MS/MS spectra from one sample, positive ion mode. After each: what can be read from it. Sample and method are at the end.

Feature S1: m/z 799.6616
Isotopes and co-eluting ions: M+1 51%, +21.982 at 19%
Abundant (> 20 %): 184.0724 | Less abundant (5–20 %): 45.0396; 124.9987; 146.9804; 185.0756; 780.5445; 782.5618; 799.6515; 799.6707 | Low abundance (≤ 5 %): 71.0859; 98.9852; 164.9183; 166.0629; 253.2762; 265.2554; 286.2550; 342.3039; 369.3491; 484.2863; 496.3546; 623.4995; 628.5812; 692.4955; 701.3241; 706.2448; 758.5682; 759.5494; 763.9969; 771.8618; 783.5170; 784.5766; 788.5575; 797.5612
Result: Lipid SM 41:2;O2 (C46H91N2O6P, [M+H]+); chains and positions are not fixed. This scan alone may not settle the call. Eluted at 15.2 min. Collision energy 20.

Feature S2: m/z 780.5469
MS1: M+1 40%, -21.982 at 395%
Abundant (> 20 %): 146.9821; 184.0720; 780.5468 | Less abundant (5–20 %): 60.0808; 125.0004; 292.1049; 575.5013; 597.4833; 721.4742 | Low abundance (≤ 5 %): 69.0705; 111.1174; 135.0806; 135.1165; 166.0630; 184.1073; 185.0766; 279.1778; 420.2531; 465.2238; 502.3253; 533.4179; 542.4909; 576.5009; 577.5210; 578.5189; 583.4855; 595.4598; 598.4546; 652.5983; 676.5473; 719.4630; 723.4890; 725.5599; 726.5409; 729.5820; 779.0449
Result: Peaks explained: 721.4742 C39H71NaO8P+, 575.5013 C37H67O4+, 146.9821 C2H5NaO4P+, 60.0808 C3H10N+. Best ion formula, uncertain: C42H80NNaO8P+. Class: Glycerophospholipids. Eluted at 15.2 min. Collision energy 20.

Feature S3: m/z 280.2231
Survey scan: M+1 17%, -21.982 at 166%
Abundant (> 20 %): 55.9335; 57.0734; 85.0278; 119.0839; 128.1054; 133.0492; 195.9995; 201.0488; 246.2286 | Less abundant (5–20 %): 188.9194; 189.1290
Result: Ion formula C15H31NNaO2+; adduct and structure open. This ion alone may not settle the call. Some main peaks are unassigned, so the spectrum may be mixed. Eluted at 15.2 min. Collision energy 20.

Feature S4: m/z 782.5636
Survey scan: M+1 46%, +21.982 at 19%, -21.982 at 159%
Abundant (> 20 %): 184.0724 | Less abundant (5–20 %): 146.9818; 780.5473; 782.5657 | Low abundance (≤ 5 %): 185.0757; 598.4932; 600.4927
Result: Best ion formula, uncertain: C44H81NO8P+. Eluted at 15.2 min. Collision energy 20.

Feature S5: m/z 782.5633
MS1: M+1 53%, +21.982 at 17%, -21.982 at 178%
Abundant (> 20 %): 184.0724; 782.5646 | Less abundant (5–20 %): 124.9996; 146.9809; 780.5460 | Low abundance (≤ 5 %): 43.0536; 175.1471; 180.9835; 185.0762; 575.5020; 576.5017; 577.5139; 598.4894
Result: Best ion formula, uncertain: C44H81NO8P+. Eluted at 15.2 min. Collision energy 20.

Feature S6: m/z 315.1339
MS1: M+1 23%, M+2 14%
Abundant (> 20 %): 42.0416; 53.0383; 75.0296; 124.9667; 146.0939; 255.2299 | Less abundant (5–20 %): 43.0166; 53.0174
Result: Best ion formula, uncertain: C17H24KO3+. This ion alone may not settle the call. Some main peaks are unassigned, so the spectrum may be mixed. Eluted at 15.2 min. Collision energy 20.

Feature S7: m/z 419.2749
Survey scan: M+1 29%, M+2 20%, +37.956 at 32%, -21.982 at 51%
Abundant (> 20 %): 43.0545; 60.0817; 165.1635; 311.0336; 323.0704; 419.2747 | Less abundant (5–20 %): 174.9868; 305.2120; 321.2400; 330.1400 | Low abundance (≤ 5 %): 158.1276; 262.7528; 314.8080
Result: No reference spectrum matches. No formula scored well. Small ions: 165.1635 C12H21+, 158.1276 C7H16N3O+, 43.0545 C3H7+. Eluted at 15.2 min. Collision energy 20.

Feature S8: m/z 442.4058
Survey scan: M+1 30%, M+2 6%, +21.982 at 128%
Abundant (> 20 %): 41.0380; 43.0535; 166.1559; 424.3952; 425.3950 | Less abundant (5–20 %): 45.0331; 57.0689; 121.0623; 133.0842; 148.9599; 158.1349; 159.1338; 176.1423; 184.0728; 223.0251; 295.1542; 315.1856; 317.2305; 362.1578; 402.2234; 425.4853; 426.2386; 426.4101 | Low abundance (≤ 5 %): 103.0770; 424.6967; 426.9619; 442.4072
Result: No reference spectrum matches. Formula candidates: C27H56NOS+ 0.40. Precursor loses H2O to 424.3952. Small ions: 45.0331 C2H5O+, 43.0535 C3H7+, 41.0380 C3H5+. Eluted at 15.2 min. Collision energy 20.

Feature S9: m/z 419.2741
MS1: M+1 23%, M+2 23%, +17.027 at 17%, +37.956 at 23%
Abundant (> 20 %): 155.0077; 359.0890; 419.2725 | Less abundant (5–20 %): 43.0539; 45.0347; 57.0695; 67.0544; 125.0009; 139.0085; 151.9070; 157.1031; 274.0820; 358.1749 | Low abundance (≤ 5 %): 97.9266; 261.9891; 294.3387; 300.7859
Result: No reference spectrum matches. No formula scored well. Small ions: 67.0544 C5H7+, 57.0695 C4H9+, 43.0539 C3H7+. Eluted at 15.2 min. Collision energy 20.

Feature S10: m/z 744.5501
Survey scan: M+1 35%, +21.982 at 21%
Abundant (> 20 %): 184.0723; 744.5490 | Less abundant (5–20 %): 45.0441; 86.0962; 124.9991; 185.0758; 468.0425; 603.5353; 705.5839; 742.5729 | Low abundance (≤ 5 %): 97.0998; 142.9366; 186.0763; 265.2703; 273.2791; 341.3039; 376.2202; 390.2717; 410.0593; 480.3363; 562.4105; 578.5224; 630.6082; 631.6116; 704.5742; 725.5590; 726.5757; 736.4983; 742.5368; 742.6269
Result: Ion formula C41H79NO8P+; adduct and structure open. This scan alone may not settle the call. Eluted at 15.2 min. Collision energy 20.

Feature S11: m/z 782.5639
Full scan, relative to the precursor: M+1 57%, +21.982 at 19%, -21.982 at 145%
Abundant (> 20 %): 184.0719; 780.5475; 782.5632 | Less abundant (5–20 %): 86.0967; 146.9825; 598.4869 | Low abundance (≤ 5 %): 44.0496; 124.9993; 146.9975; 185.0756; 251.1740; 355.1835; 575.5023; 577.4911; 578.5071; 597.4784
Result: Best ion formula, uncertain: C44H81NO8P+. Eluted at 15.2 min. Collision energy 20.

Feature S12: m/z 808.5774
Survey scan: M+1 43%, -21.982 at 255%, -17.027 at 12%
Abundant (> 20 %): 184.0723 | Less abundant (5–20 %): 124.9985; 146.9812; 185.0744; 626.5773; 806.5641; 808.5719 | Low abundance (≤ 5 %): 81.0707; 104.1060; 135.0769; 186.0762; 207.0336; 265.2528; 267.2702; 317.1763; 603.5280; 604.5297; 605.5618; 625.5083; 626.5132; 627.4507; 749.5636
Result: Best ion formula, uncertain: C44H84NNaO8P+. This ion alone may not settle the call. Eluted at 15.2 min. Collision energy 20.

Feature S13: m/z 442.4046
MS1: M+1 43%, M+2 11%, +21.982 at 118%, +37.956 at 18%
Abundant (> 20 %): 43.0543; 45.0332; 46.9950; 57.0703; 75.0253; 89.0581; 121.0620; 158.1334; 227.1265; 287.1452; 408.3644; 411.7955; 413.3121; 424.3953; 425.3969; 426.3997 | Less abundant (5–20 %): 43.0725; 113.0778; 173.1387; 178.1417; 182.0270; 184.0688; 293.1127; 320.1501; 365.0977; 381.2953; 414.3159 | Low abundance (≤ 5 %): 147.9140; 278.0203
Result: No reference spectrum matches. Formula candidates: C27H56NOS+ 0.09. Precursor loses H2O to 424.3953. Small ions: 173.1387 C7H17N4O+, 45.0332 C2H5O+, 43.0543 C3H7+. Eluted at 15.2 min. Collision energy 20.

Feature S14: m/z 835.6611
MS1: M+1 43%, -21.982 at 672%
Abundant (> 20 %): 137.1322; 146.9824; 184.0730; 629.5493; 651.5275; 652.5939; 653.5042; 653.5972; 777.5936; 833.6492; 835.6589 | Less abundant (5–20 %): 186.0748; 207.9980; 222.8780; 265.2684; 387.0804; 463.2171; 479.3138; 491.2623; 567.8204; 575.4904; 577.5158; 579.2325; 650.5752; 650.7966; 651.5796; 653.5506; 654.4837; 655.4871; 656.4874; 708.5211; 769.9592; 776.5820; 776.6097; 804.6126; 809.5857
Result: Best ion formula, uncertain: C47H93N2NaO6P+. This ion alone may not settle the call. Eluted at 15.2 min. Collision energy 20.

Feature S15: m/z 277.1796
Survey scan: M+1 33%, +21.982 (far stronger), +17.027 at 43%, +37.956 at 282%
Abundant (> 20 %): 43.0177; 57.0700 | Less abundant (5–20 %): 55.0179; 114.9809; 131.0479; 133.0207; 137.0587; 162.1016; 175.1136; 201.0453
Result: Best ion formula, uncertain: C17H25O3+. This scan alone may not settle the call. Eluted at 15.2 min. Collision energy 20.

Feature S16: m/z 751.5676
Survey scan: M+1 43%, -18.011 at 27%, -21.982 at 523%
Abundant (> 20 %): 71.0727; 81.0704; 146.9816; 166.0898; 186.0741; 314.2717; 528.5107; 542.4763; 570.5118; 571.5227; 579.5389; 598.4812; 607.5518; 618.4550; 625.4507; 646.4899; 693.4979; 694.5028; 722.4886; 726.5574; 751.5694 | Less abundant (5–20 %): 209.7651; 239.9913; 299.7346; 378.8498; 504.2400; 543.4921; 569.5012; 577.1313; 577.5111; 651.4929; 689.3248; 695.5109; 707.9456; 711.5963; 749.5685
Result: Best ion formula, uncertain: C41H81N2NaO6P+. This scan alone may not settle the call. Eluted at 15.2 min. Collision energy 20.

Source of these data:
Sample origin: Homo sapiens
Mass spectrometer: Bruker TIMS tof MS
Sample: extract: FASP residue (concentrate); material: urine; chromatography: Reversed phase; Bruker Intensity Solo 1.8 C18-2 (2.1 × 100 mm 1.8 μm 90 Å)
Data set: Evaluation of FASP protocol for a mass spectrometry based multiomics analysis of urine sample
